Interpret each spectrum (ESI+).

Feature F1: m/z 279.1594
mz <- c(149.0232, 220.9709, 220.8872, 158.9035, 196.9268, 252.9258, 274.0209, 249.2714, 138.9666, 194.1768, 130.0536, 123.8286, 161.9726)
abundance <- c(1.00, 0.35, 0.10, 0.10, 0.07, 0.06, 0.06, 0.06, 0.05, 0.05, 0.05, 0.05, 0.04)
ann <- c("C8H5O3+", NA, NA, NA, NA, NA, NA, NA, NA, NA, NA, NA, NA)
Result: Ion C16H23O4+, likely [M+H]+ of C16H22O4; structure open. A better scan would help confirm this. Eluted at 0.1 min.
Structure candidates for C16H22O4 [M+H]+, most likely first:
  Dibutyl phthalate, CCCCOC(=O)c1ccccc1C(=O)OCCCC, p=30%
  Diisobutyl phthalate, CC(C)COC(=O)c1ccccc1C(=O)OCC(C)C, p=7%
  MEHP, CCCCC(CC)COC(=O)c1ccccc1C(=O)O, p=4%
  Octyl hydrogen phthalate, CCCCCCCCOC(=O)c1ccccc1C(=O)O, p=4%
  not listed, p=55%

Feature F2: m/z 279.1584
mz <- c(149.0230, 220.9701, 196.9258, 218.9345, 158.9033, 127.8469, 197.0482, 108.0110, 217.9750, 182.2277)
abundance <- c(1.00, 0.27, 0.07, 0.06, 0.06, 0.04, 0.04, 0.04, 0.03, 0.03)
ann <- c("C8H5O3+", NA, NA, NA, NA, NA, NA, NA, NA, NA)
Result: Ion C16H23O4+, likely [M+H]+ of C16H22O4; structure open. Class: Benzene and substituted derivatives. Eluted at 1.1 min.
Structure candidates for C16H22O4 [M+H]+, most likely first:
  Dibutyl phthalate, CCCCOC(=O)c1ccccc1C(=O)OCCCC, p=30%
  Diisobutyl phthalate, CC(C)COC(=O)c1ccccc1C(=O)OCC(C)C, p=11%
  MEHP, CCCCC(CC)COC(=O)c1ccccc1C(=O)O, p=8%
  Octyl hydrogen phthalate, CCCCCCCCOC(=O)c1ccccc1C(=O)O, p=5%
  not listed, p=46%

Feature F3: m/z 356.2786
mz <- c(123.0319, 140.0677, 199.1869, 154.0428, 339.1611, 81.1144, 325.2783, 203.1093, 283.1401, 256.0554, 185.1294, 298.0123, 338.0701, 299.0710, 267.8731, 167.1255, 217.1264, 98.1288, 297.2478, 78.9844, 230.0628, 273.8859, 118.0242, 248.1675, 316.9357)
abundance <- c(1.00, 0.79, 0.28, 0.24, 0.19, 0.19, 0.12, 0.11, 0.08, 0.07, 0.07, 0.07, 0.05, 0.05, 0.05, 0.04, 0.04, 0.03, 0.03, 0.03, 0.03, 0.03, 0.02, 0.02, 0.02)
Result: Best ion formula, uncertain: C20H38NO4+. A better scan would help confirm this. Eluted at 1.3 min.

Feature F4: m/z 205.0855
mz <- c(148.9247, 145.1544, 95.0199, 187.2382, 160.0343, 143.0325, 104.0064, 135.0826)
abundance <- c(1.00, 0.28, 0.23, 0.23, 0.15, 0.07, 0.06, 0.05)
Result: Best ion formula, uncertain: C12H13O3+. A better scan would help confirm this. Much of the strong signal is not assigned to this ion. Eluted at 2.0 min.

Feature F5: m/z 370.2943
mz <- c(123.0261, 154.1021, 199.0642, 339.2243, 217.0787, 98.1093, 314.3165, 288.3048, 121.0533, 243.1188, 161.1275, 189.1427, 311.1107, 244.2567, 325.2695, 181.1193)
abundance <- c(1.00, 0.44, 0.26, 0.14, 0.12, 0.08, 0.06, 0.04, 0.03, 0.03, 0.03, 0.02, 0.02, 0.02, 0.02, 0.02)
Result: Best ion formula, uncertain: C21H40NO4+. A better scan would help confirm this. Much of the strong signal is not assigned to this ion. Eluted at 2.0 min.

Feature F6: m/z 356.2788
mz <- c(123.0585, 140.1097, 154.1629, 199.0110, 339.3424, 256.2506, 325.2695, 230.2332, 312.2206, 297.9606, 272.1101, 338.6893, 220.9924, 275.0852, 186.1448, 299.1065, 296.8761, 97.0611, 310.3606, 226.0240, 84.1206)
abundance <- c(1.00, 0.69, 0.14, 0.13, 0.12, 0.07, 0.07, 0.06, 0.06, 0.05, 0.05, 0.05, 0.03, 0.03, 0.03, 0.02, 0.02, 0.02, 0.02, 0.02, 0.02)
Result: Best ion formula, uncertain: C20H38NO4+. Much of the strong signal is not assigned to this ion. Eluted at 2.1 min.

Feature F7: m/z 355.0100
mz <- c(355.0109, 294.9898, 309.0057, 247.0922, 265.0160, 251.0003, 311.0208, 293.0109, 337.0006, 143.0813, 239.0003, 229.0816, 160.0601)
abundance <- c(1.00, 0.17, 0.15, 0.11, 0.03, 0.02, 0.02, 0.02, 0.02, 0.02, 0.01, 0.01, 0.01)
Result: Precursor loses CO2 to 311.0208, CH2O2 to 309.0057, C2H4O2 to 294.9898. Formula: undetermined. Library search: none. Eluted at 2.2 min.

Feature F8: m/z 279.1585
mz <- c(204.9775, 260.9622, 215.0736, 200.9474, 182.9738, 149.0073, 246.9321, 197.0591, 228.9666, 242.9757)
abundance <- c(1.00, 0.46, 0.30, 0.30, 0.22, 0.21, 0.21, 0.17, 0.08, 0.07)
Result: Best ion formula, uncertain: C16H23O4+. A better scan would help confirm this. Much of the strong signal is not assigned to this ion. Eluted at 2.3 min.

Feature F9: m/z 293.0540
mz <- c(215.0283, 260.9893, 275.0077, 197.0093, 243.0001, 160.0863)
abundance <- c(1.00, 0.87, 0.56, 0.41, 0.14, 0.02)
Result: Likely inorganic or metal-containing ion. A better scan would help confirm this. Eluted at 2.4 min.

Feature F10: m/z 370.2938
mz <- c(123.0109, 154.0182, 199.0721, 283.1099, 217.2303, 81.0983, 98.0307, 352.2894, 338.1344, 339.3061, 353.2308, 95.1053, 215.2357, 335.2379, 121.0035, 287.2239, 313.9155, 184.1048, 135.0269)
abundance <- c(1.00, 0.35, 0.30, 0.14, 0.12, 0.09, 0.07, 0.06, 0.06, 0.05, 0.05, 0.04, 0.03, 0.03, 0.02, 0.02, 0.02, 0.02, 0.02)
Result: Best ion formula, uncertain: C21H40NO4+. Much of the strong signal is not assigned to this ion. Eluted at 2.4 min.

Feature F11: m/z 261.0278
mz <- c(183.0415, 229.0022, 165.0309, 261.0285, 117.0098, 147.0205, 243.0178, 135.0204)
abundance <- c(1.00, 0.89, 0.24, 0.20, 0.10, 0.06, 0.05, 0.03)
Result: Likely metal adduct ion. Eluted at 2.4 min.

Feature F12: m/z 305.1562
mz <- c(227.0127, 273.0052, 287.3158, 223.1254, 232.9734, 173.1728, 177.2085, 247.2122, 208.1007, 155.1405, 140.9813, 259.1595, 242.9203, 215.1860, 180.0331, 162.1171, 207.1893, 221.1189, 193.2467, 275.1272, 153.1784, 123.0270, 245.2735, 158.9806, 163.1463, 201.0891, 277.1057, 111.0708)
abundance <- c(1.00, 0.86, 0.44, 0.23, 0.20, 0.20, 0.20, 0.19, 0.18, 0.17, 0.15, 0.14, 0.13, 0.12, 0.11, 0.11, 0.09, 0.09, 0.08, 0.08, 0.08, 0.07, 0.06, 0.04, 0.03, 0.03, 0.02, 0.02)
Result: The ion is C12H26NaO7+. Another ion of the same compound would help confirm this. Much of the strong signal is not assigned to this ion. Eluted at 2.6 min.

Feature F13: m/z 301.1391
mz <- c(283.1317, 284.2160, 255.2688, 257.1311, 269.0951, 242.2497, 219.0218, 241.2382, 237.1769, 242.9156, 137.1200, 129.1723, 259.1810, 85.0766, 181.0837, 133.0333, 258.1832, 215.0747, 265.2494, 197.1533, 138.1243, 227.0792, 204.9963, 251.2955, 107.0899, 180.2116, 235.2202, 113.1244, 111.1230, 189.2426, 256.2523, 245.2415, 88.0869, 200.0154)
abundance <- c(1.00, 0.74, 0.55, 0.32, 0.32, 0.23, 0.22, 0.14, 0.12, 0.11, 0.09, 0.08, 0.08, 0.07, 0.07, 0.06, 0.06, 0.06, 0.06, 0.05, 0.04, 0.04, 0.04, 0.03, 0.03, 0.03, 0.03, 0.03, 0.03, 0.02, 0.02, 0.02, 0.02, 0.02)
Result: Best ion formula, uncertain: C16H22NaO4+. A better scan would help confirm this. Much of the strong signal is not assigned to this ion. Eluted at 2.7 min.

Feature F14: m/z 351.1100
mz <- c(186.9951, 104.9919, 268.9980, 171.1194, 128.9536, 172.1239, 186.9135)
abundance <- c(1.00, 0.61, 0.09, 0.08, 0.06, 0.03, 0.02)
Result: Formula candidates: C15H19N4O4S+, score 0.15. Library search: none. Eluted at 2.7 min.

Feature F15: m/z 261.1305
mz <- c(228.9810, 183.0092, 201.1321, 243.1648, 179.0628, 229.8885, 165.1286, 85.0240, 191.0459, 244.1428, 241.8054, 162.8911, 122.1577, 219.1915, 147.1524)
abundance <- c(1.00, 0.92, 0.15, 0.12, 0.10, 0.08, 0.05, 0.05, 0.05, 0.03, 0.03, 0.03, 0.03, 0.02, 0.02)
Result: The ion is C10H22NaO6+. Another ion of the same compound would help confirm this. Much of the strong signal is not assigned to this ion. Eluted at 2.8 min.

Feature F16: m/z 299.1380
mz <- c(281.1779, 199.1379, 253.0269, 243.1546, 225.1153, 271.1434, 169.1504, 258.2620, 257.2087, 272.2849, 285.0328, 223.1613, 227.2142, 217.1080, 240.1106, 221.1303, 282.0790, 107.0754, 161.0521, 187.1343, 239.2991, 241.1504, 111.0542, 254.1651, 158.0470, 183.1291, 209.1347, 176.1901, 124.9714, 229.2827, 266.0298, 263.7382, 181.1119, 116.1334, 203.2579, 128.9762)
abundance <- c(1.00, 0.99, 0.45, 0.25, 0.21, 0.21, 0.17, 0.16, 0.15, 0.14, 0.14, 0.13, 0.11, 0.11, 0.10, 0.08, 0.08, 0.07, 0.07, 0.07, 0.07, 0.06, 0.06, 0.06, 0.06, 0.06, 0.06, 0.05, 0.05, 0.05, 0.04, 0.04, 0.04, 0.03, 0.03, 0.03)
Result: Precursor loses CO to 271.1434. Small ions: 111.0542 C5H7N2O+. Formula: undetermined. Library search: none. Eluted at 3.0 min.

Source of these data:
Source: Homo sapiens
MS platform: LTQ Velos ETD
Clinical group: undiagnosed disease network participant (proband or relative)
Method: LC-MS/MS lipidomics positive mode
Material: blood plasma
Title: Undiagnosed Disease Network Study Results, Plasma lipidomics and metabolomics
